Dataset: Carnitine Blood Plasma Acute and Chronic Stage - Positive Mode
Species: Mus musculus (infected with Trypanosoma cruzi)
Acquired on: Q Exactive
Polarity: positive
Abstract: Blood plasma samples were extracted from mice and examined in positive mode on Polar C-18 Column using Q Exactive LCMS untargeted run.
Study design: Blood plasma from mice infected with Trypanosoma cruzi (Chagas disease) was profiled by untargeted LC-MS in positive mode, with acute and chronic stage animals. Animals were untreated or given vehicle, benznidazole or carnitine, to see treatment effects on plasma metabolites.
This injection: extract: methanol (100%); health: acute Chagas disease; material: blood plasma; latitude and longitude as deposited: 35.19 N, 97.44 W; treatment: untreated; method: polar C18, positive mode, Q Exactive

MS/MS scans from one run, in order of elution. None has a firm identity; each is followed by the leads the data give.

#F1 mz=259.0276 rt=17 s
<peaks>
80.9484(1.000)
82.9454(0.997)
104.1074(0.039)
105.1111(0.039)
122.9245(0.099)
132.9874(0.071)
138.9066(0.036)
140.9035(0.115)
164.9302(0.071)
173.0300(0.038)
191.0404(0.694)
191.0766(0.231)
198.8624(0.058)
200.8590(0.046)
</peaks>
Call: Reads as inorganic or metal-containing ion. Confidence 0.65.

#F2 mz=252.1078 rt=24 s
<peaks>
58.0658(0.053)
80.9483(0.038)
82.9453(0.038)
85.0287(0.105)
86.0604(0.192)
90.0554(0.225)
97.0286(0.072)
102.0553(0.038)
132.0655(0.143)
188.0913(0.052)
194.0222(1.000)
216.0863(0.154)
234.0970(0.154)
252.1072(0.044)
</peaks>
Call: C9H18NO7+; most likely C9H17NO7 as [M+H]+. No structure assigned. Much of the strong signal is not assigned to this ion.

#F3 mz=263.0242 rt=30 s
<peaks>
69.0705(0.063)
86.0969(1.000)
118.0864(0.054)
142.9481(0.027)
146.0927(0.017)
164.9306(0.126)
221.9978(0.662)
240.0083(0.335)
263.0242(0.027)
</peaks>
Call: Fragments with one fitting formula: 69.0705 C5H9+.
